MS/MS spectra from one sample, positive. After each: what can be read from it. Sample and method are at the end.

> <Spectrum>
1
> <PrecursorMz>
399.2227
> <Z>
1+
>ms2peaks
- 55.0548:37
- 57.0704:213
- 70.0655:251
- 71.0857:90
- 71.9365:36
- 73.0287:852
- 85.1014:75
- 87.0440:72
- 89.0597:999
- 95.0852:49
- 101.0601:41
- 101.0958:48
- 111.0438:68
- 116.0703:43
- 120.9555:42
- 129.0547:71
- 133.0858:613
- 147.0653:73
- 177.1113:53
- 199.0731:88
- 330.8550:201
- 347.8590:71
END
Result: Small ions: 147.0653 C6H11O4+, 129.0547 C6H9O3+, 89.0597 C4H9O2+, 87.0440 C4H7O2+, 85.1014 C6H13+, 73.0287 C3H5O2+, 71.0857 C5H11+, 70.0655 C4H8N+, 57.0704 C4H9+. Possible markers: 89.0597 (polyethylene glycol unit), 70.0655 (proline immonium). Retention time: 1.8 min.

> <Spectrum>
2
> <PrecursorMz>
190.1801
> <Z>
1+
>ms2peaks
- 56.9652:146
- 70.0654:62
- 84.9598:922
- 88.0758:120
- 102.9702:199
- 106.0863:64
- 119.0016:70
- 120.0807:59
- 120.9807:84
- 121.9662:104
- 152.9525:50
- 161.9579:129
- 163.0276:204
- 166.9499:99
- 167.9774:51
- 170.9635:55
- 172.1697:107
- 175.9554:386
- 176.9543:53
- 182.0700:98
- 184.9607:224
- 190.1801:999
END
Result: C10H24NO2+; most likely C10H20O2 as [M+NH4]+. No structure assigned. Some main peaks are unassigned, so the spectrum may be mixed. Retention time: 1.8 min.

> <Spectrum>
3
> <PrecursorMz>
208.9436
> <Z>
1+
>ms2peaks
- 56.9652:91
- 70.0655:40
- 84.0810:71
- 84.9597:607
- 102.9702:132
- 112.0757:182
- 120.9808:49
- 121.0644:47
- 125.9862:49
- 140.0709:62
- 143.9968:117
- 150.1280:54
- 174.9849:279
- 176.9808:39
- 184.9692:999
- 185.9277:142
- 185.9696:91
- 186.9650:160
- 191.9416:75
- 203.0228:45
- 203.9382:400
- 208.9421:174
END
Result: Reads as metal adduct ion. (p = 0.52). Retention time: 1.9 min.

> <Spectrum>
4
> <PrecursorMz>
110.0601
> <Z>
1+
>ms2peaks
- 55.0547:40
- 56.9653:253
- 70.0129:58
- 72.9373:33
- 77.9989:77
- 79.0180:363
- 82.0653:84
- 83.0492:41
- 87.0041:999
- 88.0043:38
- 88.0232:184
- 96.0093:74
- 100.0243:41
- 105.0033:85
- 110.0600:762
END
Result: Ion formula C6H8NO+; adduct and structure open. Possibly formed in the source. Some main peaks are unassigned, so the spectrum may be mixed. Retention time: 1.8 min.

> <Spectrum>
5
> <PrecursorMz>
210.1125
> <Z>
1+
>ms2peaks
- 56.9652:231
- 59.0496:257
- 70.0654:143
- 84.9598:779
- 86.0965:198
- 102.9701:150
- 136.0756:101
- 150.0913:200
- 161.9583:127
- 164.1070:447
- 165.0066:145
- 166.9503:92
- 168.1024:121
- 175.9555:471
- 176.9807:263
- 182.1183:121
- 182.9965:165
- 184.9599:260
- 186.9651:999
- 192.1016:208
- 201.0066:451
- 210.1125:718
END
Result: Ion formula C11H16NO3+; adduct and structure open. A better scan would help confirm this. Some main peaks are unassigned, so the spectrum may be mixed. Retention time: 1.9 min.

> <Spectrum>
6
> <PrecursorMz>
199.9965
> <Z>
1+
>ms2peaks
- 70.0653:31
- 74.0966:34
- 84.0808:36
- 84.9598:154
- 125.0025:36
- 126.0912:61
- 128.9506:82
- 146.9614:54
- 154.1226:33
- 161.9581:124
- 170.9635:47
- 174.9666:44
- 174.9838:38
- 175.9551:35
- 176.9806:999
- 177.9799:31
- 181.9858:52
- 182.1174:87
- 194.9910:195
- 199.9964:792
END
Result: Reads as inorganic or metal-containing ion. (p = 0.80). Retention time: 1.8 min.

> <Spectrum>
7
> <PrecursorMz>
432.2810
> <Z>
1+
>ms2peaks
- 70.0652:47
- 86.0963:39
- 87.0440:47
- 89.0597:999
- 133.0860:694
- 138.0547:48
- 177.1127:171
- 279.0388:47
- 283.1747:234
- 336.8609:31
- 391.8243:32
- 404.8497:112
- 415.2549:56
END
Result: Likely Nonaethylene glycol, OCCOCCOCCOCCOCCOCCOCCOCCOCCO (C18H38O10, [M+NH4]+). Class: Organooxygen compounds. (p = 0.85). Retention time: 1.8 min.
Candidates for C18H38O10 [M+NH4]+, with the chance of each: 0.85 Nonaethylene glycol, OCCOCCOCCOCCOCCOCCOCCOCCOCCO; 0.15 none of these
Fragment ions: m/z 87.0440 C4H7O2+; m/z 89.0597 C4H9O2+; m/z 177.1127 C8H17O4+; m/z 283.1747 C12H27O7+; m/z 415.2549 C18H39O10+ (NH3 lost)

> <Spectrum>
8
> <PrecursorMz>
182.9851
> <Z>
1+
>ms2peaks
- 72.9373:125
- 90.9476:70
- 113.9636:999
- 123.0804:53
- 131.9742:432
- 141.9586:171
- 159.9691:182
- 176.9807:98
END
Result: Reads as inorganic or metal-containing ion. (p = 0.80). Retention time: 1.9 min.

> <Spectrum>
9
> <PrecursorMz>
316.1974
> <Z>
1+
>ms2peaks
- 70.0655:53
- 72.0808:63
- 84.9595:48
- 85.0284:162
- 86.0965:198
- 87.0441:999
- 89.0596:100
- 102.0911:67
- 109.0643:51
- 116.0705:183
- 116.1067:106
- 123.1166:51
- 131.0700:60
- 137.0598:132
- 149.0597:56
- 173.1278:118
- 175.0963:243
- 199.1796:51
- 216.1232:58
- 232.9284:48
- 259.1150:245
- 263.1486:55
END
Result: Ion formula probably C13H26N5O4+. This spectrum alone may not be enough to confirm it. (p = 0.68). Retention time: 1.8 min.
Fragment ions: m/z 70.0655 C4H8N+; m/z 72.0808 C4H10N+; m/z 85.0284 C4H5O2+; m/z 86.0965 C5H12N+; m/z 87.0441 C4H7O2+; m/z 89.0596 C4H9O2+; m/z 102.0911 C5H12NO+; m/z 109.0643 C7H9O+; m/z 116.0705 C5H10NO2+; m/z 116.1067 C6H14NO+; m/z 123.1166 C9H15+; m/z 131.0700 C6H11O3+; m/z 137.0598 C8H9O2+; m/z 149.0597 C9H9O2+; m/z 173.1278 C8H17N2O2+; m/z 175.0963 C8H15O4+; m/z 199.1796 C11H23N2O+; m/z 216.1232 C10H18NO4+

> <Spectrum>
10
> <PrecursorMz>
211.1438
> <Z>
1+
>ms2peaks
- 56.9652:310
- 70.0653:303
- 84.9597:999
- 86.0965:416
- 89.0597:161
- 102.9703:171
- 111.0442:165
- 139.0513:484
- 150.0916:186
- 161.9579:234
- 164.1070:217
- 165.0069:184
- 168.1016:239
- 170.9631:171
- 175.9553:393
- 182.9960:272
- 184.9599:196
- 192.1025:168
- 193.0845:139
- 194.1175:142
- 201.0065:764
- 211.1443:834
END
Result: Ion formula C11H19N2O2+; adduct and structure open. Retention time: 1.8 min.

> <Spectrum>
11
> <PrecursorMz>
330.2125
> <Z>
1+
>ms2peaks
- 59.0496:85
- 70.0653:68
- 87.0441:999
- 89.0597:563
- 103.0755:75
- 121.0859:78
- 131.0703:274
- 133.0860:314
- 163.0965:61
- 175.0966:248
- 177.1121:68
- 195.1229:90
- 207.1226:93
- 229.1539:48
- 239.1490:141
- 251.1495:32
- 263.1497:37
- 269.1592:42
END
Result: C13H32NO8+; most likely C13H28O8 as [M+NH4]+. No structure assigned. Class: Organooxygen compounds. (p = 0.80). Retention time: 1.8 min.
Candidates for C13H28O8 [M+NH4]+, with the chance of each: 0.06 OCCOCCOCCOCCOCCOCC(O)CO; 0.05 COC(O)COCCOCCOCCOCCOCCO; 0.89 none of these
Fragment ions: m/z 59.0496 C3H7O+; m/z 87.0441 C4H7O2+; m/z 89.0597 C4H9O2+; m/z 103.0755 C5H11O2+; m/z 131.0703 C6H11O3+; m/z 163.0965 C7H15O4+; m/z 175.0966 C8H15O4+; m/z 177.1121 C8H17O4+; m/z 195.1229 C8H19O5+; m/z 239.1490 C10H23O6+ (C3H9NO2 lost); m/z 269.1592 C11H25O7+ (C2H7NO lost)

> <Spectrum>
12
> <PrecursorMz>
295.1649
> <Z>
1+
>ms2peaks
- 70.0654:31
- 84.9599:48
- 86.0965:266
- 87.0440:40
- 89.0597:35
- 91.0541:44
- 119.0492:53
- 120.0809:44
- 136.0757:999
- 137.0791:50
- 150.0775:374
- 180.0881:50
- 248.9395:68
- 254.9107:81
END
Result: C15H23N2O4+; most likely C15H22N2O4 as [M+H]+. No structure assigned. Class: Carboxylic acids and derivatives. (p = 0.97). Retention time: 1.7 min.
Candidates for C15H22N2O4 [M+H]+, with the chance of each: 0.23 H-Tyr-Ile-OH, CCC(C)C(NC(=O)C(N)Cc1ccc(O)cc1)C(=O)O; 0.12 H-Tyr-Leu-OH, CC(C)CC(NC(=O)C(N)Cc1ccc(O)cc1)C(=O)O; 0.65 none of these
Fragment ions: m/z 86.0965 C5H12N+; m/z 87.0440 C4H7O2+; m/z 91.0541 C7H7+; m/z 119.0492 C8H7O+; m/z 120.0809 C8H10N+; m/z 136.0757 C8H10NO+

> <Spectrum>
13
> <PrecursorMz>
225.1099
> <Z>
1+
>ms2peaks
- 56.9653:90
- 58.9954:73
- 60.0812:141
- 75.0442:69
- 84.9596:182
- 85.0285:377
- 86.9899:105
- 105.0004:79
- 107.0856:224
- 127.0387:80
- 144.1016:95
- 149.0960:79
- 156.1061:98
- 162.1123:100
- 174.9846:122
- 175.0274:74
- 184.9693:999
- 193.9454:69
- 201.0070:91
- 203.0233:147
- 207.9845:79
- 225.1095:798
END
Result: Ion formula probably C10H18NaO4+. This spectrum alone may not be enough to confirm it. Some main peaks are unassigned, so the spectrum may be mixed. Retention time: 1.7 min.

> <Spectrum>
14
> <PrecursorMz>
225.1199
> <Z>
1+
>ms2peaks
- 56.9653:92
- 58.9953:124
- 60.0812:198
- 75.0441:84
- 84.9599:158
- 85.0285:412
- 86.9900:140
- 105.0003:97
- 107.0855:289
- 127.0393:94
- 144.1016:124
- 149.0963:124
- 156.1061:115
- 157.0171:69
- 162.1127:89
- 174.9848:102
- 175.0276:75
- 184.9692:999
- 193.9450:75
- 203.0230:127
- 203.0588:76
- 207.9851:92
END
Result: Ion formula probably C9H18N2NaO3+. This ion alone may not settle the call. Retention time: 1.8 min.

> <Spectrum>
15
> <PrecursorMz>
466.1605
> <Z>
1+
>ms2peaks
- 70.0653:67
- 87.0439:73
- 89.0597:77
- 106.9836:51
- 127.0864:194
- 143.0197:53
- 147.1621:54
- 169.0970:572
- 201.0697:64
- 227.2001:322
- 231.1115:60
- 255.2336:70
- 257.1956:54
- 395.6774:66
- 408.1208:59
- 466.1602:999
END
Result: Small ions: 127.0864 C6H11N2O+, 89.0597 C4H9O2+, 87.0439 C4H7O2+, 70.0653 C4H8N+. Retention time: 1.8 min.

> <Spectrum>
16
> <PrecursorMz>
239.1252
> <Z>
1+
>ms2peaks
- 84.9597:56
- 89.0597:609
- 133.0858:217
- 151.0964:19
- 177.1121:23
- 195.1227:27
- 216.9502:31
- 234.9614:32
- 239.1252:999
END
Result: Ion formula probably C11H20NaO4+. A better scan would help confirm this. (p = 0.79). Retention time: 1.8 min.
Fragment ions: m/z 89.0597 C4H9O2+; m/z 239.1252 precursor

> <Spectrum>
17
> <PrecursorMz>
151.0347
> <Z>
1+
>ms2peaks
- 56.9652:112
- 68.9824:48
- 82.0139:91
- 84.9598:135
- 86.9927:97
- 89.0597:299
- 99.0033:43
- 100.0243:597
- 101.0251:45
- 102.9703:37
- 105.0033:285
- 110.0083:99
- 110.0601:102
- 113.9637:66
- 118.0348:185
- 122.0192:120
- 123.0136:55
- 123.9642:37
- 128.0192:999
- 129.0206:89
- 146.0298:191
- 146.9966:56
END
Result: Probably not a sample metabolite as such: magnesium adduct ion, MgC5H7N2O2+. (p = 0.79). Retention time: 1.9 min.

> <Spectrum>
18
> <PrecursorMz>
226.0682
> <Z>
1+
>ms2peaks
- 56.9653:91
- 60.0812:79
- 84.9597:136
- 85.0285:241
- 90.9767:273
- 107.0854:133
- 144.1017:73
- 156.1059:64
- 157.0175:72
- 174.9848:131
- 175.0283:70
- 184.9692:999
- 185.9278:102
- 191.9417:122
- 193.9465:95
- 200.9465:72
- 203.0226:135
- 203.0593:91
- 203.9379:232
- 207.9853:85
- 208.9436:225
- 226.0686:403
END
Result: Ion formula C8H13NNaO5+; adduct and structure open. This ion alone may not settle the call. Some main peaks are unassigned, so the spectrum may be mixed. Retention time: 1.8 min.

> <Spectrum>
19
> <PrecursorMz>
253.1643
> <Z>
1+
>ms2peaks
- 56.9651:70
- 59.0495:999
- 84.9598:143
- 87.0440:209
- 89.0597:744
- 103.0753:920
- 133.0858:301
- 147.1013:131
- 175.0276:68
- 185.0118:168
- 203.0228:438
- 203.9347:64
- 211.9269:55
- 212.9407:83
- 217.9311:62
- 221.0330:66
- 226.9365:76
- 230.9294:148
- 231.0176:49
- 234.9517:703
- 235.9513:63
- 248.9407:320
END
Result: Tentatively 2,5,8,11,14-Pentaoxahexadecan-16-ol, COCCOCCOCCOCCOCCO (C11H24O6, [M+H]+). (p = 0.56). Retention time: 1.8 min.
Candidates for C11H24O6 [M+H]+, with the chance of each: 0.56 2,5,8,11,14-Pentaoxahexadecan-16-ol, COCCOCCOCCOCCOCCO; 0.44 none of these
Fragment ions: m/z 59.0495 C3H7O+; m/z 87.0440 C4H7O2+; m/z 89.0597 C4H9O2+; m/z 103.0753 C5H11O2+; m/z 147.1013 C7H15O3+

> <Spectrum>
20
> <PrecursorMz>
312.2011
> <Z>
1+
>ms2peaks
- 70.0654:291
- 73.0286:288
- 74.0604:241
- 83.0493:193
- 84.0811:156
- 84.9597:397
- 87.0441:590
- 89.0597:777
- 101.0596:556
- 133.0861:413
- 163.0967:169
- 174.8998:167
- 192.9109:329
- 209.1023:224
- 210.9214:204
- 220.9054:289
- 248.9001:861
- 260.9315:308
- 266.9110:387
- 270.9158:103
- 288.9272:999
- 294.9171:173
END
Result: Ion formula probably C13H30NO7+. Some main peaks are unassigned, so the spectrum may be mixed. Retention time: 1.8 min.

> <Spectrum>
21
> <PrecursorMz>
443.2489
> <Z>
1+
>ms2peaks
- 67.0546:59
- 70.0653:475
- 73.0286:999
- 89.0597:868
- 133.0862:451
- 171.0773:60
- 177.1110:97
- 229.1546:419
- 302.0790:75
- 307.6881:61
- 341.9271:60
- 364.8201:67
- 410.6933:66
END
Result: C20H35N4O7+; most likely C20H34N4O7 as [M+H]+. No structure assigned. A better scan would help confirm this. (p = 0.92). Retention time: 1.8 min.
Fragment ions: m/z 67.0546 C5H7+; m/z 70.0653 C4H8N+; m/z 73.0286 C3H5O2+; m/z 89.0597 C4H9O2+; m/z 171.0773 C7H11N2O3+; m/z 229.1546 C11H21N2O3+

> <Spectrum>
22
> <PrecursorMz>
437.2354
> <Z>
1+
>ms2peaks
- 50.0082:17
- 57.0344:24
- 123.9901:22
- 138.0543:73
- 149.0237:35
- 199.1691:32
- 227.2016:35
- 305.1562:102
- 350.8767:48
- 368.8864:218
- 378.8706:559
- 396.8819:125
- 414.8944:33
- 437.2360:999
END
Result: Ion formula probably C18H38NaO10+. This ion alone may not settle the call. Retention time: 1.8 min.

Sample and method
Sample origin: Homo sapiens
MS platform: Q Exactive
Study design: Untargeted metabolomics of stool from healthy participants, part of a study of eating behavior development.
Sample metadata: material: stool; clinical group: healthy; method: C18 RP-UHPLC, Q Exactive, positive mode; extract: ethanol-water (9:1)
Title: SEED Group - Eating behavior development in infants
Tags: Metabolomics
